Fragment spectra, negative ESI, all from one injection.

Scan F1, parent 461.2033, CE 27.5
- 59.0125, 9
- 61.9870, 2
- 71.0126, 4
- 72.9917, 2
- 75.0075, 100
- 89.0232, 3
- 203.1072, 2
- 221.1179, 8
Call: The ion is C21H33O11-.

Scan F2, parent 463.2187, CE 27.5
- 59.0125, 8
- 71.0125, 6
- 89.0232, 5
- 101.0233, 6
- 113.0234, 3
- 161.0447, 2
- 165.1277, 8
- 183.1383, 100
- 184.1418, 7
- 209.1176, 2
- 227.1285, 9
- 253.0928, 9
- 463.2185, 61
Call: Tentative formulas, best first: C22H31N4O7- (86% of fragment height).

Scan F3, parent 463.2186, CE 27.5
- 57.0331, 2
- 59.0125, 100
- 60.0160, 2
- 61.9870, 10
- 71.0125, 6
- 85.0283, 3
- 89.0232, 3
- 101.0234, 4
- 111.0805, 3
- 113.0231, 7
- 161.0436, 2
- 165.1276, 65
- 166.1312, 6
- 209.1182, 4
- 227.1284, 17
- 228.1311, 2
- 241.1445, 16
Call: Tentative formulas, best first: C22H31N4O7- (82% of fragment height).

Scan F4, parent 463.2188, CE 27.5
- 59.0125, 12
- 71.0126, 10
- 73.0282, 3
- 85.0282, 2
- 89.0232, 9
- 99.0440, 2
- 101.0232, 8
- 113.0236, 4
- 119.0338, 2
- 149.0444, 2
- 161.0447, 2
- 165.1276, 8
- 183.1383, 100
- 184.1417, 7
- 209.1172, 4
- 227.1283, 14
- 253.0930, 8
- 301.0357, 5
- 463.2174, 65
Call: Tentative formulas, best first: C22H31N4O7- (85% of fragment height).

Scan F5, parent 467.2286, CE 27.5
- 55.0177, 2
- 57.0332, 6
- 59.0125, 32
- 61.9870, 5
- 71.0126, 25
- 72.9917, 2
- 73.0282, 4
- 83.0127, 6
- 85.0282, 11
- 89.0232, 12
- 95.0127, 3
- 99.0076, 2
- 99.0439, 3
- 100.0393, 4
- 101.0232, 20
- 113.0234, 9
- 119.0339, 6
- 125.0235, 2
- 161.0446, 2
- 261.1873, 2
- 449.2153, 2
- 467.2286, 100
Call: Tentative formulas, best first: C25H31N4O5- (90% of fragment height).

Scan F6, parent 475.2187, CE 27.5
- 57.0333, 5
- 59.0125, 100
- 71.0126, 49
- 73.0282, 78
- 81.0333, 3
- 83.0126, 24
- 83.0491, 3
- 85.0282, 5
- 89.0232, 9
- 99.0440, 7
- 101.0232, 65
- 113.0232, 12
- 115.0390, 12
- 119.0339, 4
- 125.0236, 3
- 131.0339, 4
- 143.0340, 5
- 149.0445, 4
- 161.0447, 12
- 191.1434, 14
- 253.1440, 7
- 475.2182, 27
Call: Fragment formulas: 253.1440 C14H21O4-, 191.1434 C13H19O-. Ion C22H35O11-, likely [M-H]- of C22H36O11; structure open.

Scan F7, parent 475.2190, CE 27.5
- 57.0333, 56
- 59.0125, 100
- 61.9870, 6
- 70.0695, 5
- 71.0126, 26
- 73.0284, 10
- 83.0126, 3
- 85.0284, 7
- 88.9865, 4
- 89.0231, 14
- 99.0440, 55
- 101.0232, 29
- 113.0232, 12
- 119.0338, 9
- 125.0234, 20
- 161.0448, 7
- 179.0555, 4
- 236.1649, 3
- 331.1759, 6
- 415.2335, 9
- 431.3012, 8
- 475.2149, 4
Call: Tentative formulas, best first: C23H31N4O7- (84% of fragment height).

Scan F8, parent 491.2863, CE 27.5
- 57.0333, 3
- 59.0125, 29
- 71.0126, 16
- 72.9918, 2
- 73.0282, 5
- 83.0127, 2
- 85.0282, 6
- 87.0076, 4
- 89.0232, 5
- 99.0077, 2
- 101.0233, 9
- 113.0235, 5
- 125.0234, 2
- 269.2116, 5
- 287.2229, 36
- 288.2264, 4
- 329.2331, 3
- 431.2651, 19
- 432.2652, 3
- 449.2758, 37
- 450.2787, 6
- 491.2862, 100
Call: Precursor loses C2H2O to 449.2758, C2H4O2 to 431.2651. Tentative composition C24H43O10-. This spectrum alone may not be enough to confirm it. Confidence 0.53.

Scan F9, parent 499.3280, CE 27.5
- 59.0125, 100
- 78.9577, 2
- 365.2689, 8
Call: Tentative composition C27H47O8-.

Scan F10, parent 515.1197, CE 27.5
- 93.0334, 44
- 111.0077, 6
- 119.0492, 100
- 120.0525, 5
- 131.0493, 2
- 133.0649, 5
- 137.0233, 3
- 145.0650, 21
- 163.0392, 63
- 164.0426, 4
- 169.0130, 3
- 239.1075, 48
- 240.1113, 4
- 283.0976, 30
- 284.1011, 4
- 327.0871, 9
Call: No annotation.

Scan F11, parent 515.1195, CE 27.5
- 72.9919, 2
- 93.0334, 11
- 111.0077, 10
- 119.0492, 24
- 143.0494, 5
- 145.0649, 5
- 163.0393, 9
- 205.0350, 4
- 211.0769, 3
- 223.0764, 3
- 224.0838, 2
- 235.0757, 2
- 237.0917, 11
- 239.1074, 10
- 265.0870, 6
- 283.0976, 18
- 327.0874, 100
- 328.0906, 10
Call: Unknown.

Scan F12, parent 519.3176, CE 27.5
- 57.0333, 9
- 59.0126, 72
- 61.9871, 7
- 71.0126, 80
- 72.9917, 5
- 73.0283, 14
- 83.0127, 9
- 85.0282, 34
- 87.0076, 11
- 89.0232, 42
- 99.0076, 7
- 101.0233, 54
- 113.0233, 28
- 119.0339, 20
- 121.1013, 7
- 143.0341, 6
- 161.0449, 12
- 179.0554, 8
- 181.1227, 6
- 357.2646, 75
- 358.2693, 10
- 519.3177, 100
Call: Precursor loses C6H10O5 to 357.2646. Tentative formulas, best first: C27H43N4O6- (91% of fragment height).

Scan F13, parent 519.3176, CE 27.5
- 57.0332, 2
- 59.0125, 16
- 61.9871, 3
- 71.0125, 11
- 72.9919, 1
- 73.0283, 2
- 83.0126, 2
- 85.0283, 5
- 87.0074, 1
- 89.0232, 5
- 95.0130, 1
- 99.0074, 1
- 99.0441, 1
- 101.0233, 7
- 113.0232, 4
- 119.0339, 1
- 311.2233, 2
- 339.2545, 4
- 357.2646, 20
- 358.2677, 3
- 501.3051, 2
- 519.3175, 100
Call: Precursor loses C6H10O5 to 357.2646, C6H12O6 to 339.2545. Tentative formulas, best first: C27H43N4O6- (85% of fragment height).

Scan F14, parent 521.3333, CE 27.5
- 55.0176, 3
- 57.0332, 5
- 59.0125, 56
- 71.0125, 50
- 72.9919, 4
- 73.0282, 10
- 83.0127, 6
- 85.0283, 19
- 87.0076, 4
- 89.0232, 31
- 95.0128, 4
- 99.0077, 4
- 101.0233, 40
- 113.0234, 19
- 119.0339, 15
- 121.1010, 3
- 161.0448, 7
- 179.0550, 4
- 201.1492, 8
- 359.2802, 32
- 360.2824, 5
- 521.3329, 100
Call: Tentative formulas, best first: C27H45N4O6- (94% of fragment height).

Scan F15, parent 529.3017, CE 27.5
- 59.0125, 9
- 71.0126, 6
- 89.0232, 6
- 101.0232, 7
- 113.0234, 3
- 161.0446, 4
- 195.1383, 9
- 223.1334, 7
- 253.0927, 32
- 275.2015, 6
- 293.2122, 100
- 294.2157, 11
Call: Peaks explained: 293.2122 C18H29O3-, 253.0927 C9H17O8-, 195.1383 C12H19O2-. Tentatively the lipid MGMG 18:3;O (C27H46O10, [M-H]-). Confidence 0.59.

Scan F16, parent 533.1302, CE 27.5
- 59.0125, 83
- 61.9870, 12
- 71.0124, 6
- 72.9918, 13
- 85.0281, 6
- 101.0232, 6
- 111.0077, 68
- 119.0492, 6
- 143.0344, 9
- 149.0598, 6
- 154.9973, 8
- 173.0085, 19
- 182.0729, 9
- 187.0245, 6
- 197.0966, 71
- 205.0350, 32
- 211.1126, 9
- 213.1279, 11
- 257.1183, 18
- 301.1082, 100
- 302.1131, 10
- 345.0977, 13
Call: Tentative formulas, best first: C26H21N4O9- (92% of fragment height).

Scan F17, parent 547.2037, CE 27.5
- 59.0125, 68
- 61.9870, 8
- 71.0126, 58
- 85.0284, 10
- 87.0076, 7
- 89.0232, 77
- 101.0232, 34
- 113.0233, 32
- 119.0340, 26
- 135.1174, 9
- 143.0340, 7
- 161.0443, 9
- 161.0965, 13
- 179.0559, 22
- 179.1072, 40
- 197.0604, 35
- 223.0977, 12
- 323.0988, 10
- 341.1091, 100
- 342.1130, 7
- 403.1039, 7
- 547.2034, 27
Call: Precursor loses C12H20O10 to 223.0977. Tentative formulas, best first: C25H31N4O10- (94% of fragment height).

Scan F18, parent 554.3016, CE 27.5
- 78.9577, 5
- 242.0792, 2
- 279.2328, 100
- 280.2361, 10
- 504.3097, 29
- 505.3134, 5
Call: Likely the lipid LPC 18:2 (C26H50NO7P, [M+Cl]-). Confidence 0.71.

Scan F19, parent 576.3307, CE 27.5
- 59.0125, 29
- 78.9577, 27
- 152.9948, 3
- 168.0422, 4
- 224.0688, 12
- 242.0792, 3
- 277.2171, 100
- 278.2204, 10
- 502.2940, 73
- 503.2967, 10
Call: Fragment formulas: 502.2940 C25H45NO7P-, 277.2171 C18H29O2-, 224.0688 C7H15NO5P-. Ion C28H51NO9P-, likely [M+CH3COO]- of C26H48NO7P; structure open. Confidence 0.85.

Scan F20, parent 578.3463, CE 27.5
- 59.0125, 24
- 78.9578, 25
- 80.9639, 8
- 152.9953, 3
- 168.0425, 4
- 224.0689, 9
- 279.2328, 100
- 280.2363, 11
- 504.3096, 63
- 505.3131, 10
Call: Fragment formulas: 504.3096 C25H47NO7P-, 279.2328 C18H31O2-, 224.0689 C7H15NO5P-. Tentatively the lipid LPC 18:2 (C26H50NO7P, [M+CH3COO]-). Confidence 0.50.

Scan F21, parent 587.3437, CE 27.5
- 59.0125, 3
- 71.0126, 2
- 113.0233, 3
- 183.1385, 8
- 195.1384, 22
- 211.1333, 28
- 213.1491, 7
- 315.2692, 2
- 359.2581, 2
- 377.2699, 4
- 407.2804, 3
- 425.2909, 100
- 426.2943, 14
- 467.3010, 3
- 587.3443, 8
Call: Precursor loses C6H10O5 to 425.2909. Main product ions: 425.2909 C24H41O6-, 213.1491 C12H21O3-, 211.1333 C12H19O3-, 195.1384 C12H19O2-, 183.1385 C11H19O2-. Ion C30H51O11-, likely [M-H]- of C30H52O11; structure open. Confidence 0.76.

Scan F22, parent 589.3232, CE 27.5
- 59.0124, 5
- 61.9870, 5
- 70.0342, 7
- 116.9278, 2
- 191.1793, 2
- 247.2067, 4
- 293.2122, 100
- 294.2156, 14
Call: Tentative formulas, best first: C30H45N4O8- (65% of fragment height).

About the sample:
Source given for the study: Polygonatum cyrtonema
Mass spectrometer: Q Exactive
Project: Reference metabolome of Polygonatum cyrtonema, several tissues, redundant spectra removed
